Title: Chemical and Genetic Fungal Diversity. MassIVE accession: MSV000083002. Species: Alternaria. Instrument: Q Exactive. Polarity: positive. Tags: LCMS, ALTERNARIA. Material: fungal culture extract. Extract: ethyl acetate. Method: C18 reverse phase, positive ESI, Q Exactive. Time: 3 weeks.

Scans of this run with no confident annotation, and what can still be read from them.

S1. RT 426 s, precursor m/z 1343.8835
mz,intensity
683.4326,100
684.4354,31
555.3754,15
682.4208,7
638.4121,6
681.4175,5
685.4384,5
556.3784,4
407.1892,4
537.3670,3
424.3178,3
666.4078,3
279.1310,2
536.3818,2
Ion formula C72H120N8NaO14+; adduct and structure open. Another ion of the same compound would help confirm this. Much of the strong signal is not assigned to this ion.

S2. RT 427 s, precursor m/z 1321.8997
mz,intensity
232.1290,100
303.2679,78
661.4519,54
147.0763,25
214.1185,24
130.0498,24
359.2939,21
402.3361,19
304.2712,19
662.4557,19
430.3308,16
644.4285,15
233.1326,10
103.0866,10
C72H121N8O14+; most likely C36H60N4O7 as [2M+H]+. No structure assigned. Another ion of the same compound would help confirm this.
Peak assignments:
- m/z 402.3361 C26H44NO2+
- m/z 359.2939 C24H39O2+
- m/z 303.2679 C21H35O+
- m/z 232.1290 C9H18N3O4+
- m/z 214.1185 C9H16N3O3+
- m/z 147.0763 C5H11N2O3+
- m/z 130.0498 C5H8NO3+
- m/z 103.0866 C4H11N2O+

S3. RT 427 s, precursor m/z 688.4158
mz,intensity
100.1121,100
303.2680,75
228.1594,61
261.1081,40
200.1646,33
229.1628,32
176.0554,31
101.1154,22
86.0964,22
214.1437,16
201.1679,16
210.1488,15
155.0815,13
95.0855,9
By mass alone: 155.0815 C7H11N2O2+, 100.1121 C6H14N+, 95.0855 C7H11+, 86.0964 C5H12N+.

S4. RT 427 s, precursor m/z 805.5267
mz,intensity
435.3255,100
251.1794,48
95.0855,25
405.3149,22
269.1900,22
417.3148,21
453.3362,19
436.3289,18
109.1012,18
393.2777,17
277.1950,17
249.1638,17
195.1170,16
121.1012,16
By mass alone: 121.1012 C9H13+, 109.1012 C8H13+, 95.0855 C7H11+.

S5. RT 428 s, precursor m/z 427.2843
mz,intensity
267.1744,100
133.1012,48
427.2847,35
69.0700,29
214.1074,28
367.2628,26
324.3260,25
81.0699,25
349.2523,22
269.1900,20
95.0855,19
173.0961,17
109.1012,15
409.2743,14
Ion formula probably C27H39O4+.
Peak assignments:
- m/z 427.2847 C27H39O4+ precursor
- m/z 409.2743 C27H37O3+ loss of H2O
- m/z 367.2628 C25H35O2+ loss of C2H4O2
- m/z 349.2523 C25H33O+ loss of C2H6O3
- m/z 269.1900 C19H25O+ loss of C8H14O3
- m/z 267.1744 C19H23O+ loss of C8H16O3
- m/z 173.0961 C12H13O+
- m/z 133.1012 C10H13+
- m/z 109.1012 C8H13+
- m/z 95.0855 C7H11+
- m/z 81.0699 C6H9+
- m/z 69.0700 C5H9+

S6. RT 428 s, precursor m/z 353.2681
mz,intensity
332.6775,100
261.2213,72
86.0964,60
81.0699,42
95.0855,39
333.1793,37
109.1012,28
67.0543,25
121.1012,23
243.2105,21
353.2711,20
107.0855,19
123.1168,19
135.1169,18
By mass alone: 135.1169 C10H15+, 123.1168 C9H15+, 121.1012 C9H13+, 109.1012 C8H13+, 107.0855 C8H11+, 95.0855 C7H11+, 86.0964 C5H12N+, 81.0699 C6H9+, 67.0543 C5H7+.

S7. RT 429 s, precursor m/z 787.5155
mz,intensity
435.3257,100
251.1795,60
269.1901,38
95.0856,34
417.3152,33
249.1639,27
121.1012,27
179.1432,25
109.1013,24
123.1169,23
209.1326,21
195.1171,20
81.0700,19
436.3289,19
By mass alone: 123.1169 C9H15+, 121.1012 C9H13+, 109.1013 C8H13+, 95.0856 C7H11+, 81.0700 C6H9+.

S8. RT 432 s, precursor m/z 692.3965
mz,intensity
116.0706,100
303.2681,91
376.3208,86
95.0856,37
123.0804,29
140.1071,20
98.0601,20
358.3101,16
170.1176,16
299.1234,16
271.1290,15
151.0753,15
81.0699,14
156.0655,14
By mass alone: 170.1176 C9H16NO2+, 156.0655 C7H10NO3+, 140.1071 C8H14NO+, 123.0804 C8H11O+, 116.0706 C5H10NO2+, 98.0601 C5H8NO+, 95.0856 C7H11+, 81.0699 C6H9+.

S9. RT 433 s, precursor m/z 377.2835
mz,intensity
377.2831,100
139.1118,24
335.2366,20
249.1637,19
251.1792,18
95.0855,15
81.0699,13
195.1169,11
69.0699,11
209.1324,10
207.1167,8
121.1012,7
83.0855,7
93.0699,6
Ion formula probably C27H37O+.
Peak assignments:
- m/z 377.2831 C27H37O+ precursor
- m/z 335.2366 C24H31O+ loss of C3H6
- m/z 251.1792 C19H23+ loss of C8H14O
- m/z 249.1637 C19H21+ loss of C8H16O
- m/z 209.1324 C16H17+ loss of C11H20O
- m/z 207.1167 C16H15+ loss of C11H22O
- m/z 195.1169 C15H15+ loss of C12H22O
- m/z 139.1118 C9H15O+
- m/z 121.1012 C9H13+
- m/z 95.0855 C7H11+
- m/z 93.0699 C7H9+
- m/z 83.0855 C6H11+
- m/z 81.0699 C6H9+
- m/z 69.0699 C5H9+

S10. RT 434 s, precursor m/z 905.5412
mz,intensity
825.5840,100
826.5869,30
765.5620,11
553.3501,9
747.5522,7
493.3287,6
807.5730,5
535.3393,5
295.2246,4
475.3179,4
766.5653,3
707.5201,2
[M+Na]+ of C48H82O12S; a weak lead is CC(=O)OC1C(O)C2=C(CCC3C2(C)CC(OC(=O)CCCCCCCCCCCCCCCO)C(OS(=O)(=O)O)C3(C)C)C2CCC(C(C)CCC3(C(C)(C)O)CO3)C21C or something close to it.
Peak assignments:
- m/z 825.5840 C48H82NaO9+ loss of SO3
- m/z 807.5730 C48H80NaO8+ loss of H2O4S
- m/z 765.5620 C46H78NaO7+ loss of C2H4O5S
- m/z 747.5522 C46H76NaO6+ loss of C2H6O6S
- m/z 553.3501 C32H50NaO6+
- m/z 535.3393 C32H48NaO5+
- m/z 493.3287 C30H46NaO4+
- m/z 475.3179 C30H44NaO3+
- m/z 295.2246 C16H32NaO3+
Candidates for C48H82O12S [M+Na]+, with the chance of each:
- 0.36 CC(=O)OC1C(O)C2=C(CCC3C2(C)CC(OC(=O)CCCCCCCCCCCCCCCO)C(OS(=O)(=O)O)C3(C)C)C2CCC(C(C)CCC3(C(C)(C)O)CO3)C21C
- 0.07 CCCCCCCC(O)CCCCCCCC(=O)OC1CC2(C)C3=C(CCC2C(C)(C)C1OS(=O)(=O)O)C1CCC(C(C)CCC2(C(C)(C)O)CO2)C1(C)C(OC(C)=O)C3O
- 0.57 something else

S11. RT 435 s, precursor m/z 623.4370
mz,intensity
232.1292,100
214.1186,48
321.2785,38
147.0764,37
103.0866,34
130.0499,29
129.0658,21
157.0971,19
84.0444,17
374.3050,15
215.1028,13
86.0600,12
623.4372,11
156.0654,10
C33H59N4O7+; most likely C33H58N4O7 as [M+H]+. No structure assigned. Likely class: Peptidomimetics.
Peak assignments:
- m/z 623.4372 C33H59N4O7+ precursor
- m/z 374.3050 C24H40NO2+
- m/z 321.2785 C21H37O2+
- m/z 232.1292 C9H18N3O4+
- m/z 215.1028 C9H15N2O4+
- m/z 214.1186 C9H16N3O3+
- m/z 157.0971 C7H13N2O2+
- m/z 156.0654 C7H10NO3+
- m/z 147.0764 C5H11N2O3+
- m/z 130.0499 C5H8NO3+
- m/z 129.0658 C5H9N2O2+
- m/z 103.0866 C4H11N2O+
- m/z 86.0600 C4H8NO+
- m/z 84.0444 C4H6NO+

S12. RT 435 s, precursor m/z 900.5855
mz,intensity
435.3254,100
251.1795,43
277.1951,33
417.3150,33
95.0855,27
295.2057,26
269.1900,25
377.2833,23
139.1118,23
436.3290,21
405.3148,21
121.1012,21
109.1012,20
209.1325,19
C48H86NO12S+; most likely C48H82O12S as [M+NH4]+. No structure assigned.
Peak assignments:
- m/z 435.3254 C30H43O2+
- m/z 417.3150 C30H41O+
- m/z 405.3148 C29H41O+
- m/z 377.2833 C27H37O+
- m/z 295.2057 C21H27O+
- m/z 277.1951 C21H25+
- m/z 269.1900 C19H25O+
- m/z 251.1795 C19H23+
- m/z 209.1325 C16H17+
- m/z 139.1118 C9H15O+
- m/z 121.1012 C9H13+
- m/z 109.1012 C8H13+
- m/z 95.0855 C7H11+
Candidates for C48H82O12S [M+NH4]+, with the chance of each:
- 0.47 CC(=O)OC1C(O)C2=C(CCC3C2(C)CC(OC(=O)CCCCCCCCCCCCCCCO)C(OS(=O)(=O)O)C3(C)C)C2CCC(C(C)CCC3(C(C)(C)O)CO3)C21C
- 0.11 CCCCCCCC(O)CCCCCCCC(=O)OC1CC2(C)C3=C(CCC2C(C)(C)C1OS(=O)(=O)O)C1CCC(C(C)CCC2(C(C)(C)O)CO2)C1(C)C(OC(C)=O)C3O
- 0.42 something else

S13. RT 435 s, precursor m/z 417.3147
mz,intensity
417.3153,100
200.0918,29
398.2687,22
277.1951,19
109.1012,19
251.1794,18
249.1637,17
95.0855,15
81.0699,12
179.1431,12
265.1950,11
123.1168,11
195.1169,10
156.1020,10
Ion formula probably C30H41O+. Another ion of the same compound would help confirm this.
Peak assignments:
- m/z 417.3153 C30H41O+ precursor
- m/z 277.1951 C21H25+ loss of C9H16O
- m/z 265.1950 C20H25+ loss of C10H16O
- m/z 251.1794 C19H23+ loss of C11H18O
- m/z 249.1637 C19H21+ loss of C11H20O
- m/z 195.1169 C15H15+
- m/z 179.1431 C12H19O+
- m/z 123.1168 C9H15+
- m/z 109.1012 C8H13+
- m/z 95.0855 C7H11+
- m/z 81.0699 C6H9+

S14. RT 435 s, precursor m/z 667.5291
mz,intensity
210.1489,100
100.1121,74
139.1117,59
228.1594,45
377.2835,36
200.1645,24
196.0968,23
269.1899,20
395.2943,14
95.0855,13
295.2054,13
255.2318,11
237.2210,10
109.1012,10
By mass alone: 139.1117 C9H15O+, 109.1012 C8H13+, 100.1121 C6H14N+, 95.0855 C7H11+. Tentative formulas, best first: C35H75N2O7S+ 0.09.

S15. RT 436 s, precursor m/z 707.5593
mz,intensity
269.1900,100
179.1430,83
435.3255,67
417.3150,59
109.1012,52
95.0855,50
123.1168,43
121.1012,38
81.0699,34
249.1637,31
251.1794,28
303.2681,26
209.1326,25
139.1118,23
By mass alone: 139.1118 C9H15O+, 123.1168 C9H15+, 121.1012 C9H13+, 109.1012 C8H13+, 95.0855 C7H11+, 81.0699 C6H9+. Tentative formulas, best first: C46H75O5+ 0.34.

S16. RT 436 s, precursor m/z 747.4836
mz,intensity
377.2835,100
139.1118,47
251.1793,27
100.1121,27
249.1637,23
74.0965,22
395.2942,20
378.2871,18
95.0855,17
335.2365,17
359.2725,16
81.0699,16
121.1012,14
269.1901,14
By mass alone: 139.1118 C9H15O+, 121.1012 C9H13+, 100.1121 C6H14N+, 95.0855 C7H11+, 81.0699 C6H9+, 74.0965 C4H12N+.

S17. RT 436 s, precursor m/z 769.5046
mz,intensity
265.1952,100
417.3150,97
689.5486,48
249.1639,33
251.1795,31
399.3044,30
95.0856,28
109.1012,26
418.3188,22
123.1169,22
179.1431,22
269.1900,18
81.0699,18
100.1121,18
Losses from the precursor: SO3 to 689.5486. By mass alone: 123.1169 C9H15+, 109.1012 C8H13+, 100.1121 C6H14N+, 95.0856 C7H11+, 81.0699 C6H9+.

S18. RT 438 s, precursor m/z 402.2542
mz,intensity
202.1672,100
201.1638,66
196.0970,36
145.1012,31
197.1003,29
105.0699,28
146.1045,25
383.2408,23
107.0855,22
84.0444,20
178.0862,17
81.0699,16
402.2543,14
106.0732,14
C24H34NO4+; most likely C24H33NO4 as [M+H]+. No structure assigned. What was isolated is the M+2 isotope of that ion.

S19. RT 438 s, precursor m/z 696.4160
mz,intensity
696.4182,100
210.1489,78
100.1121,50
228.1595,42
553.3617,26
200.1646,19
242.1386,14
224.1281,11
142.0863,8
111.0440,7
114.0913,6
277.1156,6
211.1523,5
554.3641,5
C37H59N3NaO8+; most likely C37H59N3O8 as [M+Na]+. No structure assigned. This scan alone may not settle the call.
Peak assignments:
- m/z 696.4182 C37H59N3NaO8+ precursor
- m/z 277.1156 C12H18N2NaO4+
- m/z 242.1386 C12H20NO4+
- m/z 228.1595 C12H22NO3+
- m/z 224.1281 C12H18NO3+
- m/z 210.1489 C12H20NO2+
- m/z 200.1646 C11H22NO2+
- m/z 142.0863 C7H12NO2+
- m/z 114.0913 C6H12NO+
- m/z 111.0440 C6H7O2+
- m/z 100.1121 C6H14N+
Candidates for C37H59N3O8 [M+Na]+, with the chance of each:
- 0.35 Fusaristatin B, C=C1NC(=O)C(C)C(CCC(C)C(=O)C=CC(C)=CCCC(C)CCCCCC)OC(=O)C(CCCC(=O)O)NC(=O)C(C)CNC1=O
- 0.65 something else

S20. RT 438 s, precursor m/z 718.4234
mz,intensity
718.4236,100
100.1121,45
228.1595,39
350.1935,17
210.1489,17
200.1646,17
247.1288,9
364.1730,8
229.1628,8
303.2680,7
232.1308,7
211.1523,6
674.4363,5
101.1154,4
By mass alone: 100.1121 C6H14N+.

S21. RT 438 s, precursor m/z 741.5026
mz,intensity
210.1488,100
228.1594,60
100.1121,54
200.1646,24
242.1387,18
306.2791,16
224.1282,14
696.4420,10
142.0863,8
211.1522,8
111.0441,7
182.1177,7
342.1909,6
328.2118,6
By mass alone: 142.0863 C7H12NO2+, 111.0441 C6H7O2+, 100.1121 C6H14N+.

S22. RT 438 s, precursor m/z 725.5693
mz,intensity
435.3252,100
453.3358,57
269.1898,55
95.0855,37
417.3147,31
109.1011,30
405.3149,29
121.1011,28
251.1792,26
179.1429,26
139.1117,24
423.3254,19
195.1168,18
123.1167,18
By mass alone: 139.1117 C9H15O+, 123.1167 C9H15+, 121.1011 C9H13+, 109.1011 C8H13+, 95.0855 C7H11+. Tentative formulas, best first: C46H77O6+ 0.33.

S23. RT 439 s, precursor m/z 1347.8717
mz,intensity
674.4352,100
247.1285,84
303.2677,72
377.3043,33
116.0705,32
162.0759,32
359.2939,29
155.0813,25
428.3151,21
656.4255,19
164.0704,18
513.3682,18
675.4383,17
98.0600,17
Ion formula probably C74H119N6O16+. Another ion of the same compound would help confirm this.
Peak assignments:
- m/z 428.3151 C27H42NO3+
- m/z 377.3043 C24H41O3+
- m/z 359.2939 C24H39O2+
- m/z 303.2677 C21H35O+
- m/z 247.1285 C10H19N2O5+
- m/z 164.0704 C9H10NO2+
- m/z 162.0759 C6H12NO4+
- m/z 155.0813 C7H11N2O2+
- m/z 116.0705 C5H10NO2+
- m/z 98.0600 C5H8NO+

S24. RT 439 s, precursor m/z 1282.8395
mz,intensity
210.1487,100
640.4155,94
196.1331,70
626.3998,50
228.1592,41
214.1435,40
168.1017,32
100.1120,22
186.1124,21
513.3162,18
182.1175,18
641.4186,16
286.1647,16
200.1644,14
By mass alone: 100.1120 C6H14N+.

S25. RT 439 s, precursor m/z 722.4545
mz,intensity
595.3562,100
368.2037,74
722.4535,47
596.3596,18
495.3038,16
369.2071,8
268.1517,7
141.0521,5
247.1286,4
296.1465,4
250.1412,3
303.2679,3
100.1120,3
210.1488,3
Ion formula probably C36H65N3NaO10+.
Peak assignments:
- m/z 722.4535 C36H65N3NaO10+ precursor
- m/z 595.3562 C29H52N2NaO9+ loss of C7H13NO
- m/z 495.3038 C24H44N2NaO7+
- m/z 268.1517 C12H23NNaO4+
- m/z 247.1286 C10H19N2O5+
- m/z 141.0521 C5H10NaO3+

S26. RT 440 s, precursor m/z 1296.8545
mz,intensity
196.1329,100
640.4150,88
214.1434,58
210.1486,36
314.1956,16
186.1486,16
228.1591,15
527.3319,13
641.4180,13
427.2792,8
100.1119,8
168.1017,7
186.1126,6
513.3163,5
Likely Enniatin B, CC(C)C1OC(=O)C(C(C)C)N(C)C(=O)C(C(C)C)OC(=O)C(C(C)C)N(C)C(=O)C(C(C)C)OC(=O)C(C(C)C)N(C)C1=O (C33H57N3O9, [2M+NH4]+). Likely class: Peptidomimetics. Another ion of the same compound would help confirm this.
Peak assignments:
- m/z 427.2792 C22H39N2O6+
- m/z 314.1956 C16H28NO5+
- m/z 228.1591 C12H22NO3+
- m/z 214.1434 C11H20NO3+
- m/z 210.1486 C12H20NO2+
- m/z 196.1329 C11H18NO2+
- m/z 186.1486 C10H20NO2+
- m/z 186.1126 C9H16NO3+
- m/z 168.1017 C9H14NO2+
- m/z 100.1119 C6H14N+

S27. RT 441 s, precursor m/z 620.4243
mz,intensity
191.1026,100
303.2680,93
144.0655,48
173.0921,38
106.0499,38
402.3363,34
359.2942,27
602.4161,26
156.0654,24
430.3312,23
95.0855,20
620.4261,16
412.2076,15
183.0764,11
By mass alone: 173.0921 C7H13N2O3+, 156.0654 C7H10NO3+, 144.0655 C6H10NO3+, 106.0499 C3H8NO3+, 95.0855 C7H11+. Tentative formulas, best first: C34H58N3O7+ 0.36.

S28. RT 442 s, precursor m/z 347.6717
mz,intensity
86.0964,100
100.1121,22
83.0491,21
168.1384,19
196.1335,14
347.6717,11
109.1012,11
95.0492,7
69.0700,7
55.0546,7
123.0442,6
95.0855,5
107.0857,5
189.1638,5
By mass alone: 123.0442 C7H7O2+, 109.1012 C8H13+, 100.1121 C6H14N+, 95.0492 C6H7O+, 86.0964 C5H12N+, 83.0491 C5H7O+, 69.0700 C5H9+, 55.0546 C4H7+.

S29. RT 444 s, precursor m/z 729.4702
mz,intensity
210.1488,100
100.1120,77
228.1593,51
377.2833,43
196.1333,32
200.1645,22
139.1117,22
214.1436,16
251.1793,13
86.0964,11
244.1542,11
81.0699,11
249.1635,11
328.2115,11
By mass alone: 139.1117 C9H15O+, 100.1120 C6H14N+, 86.0964 C5H12N+, 81.0699 C6H9+. Tentative formulas, best first: C41H65N2O9+ 0.18.
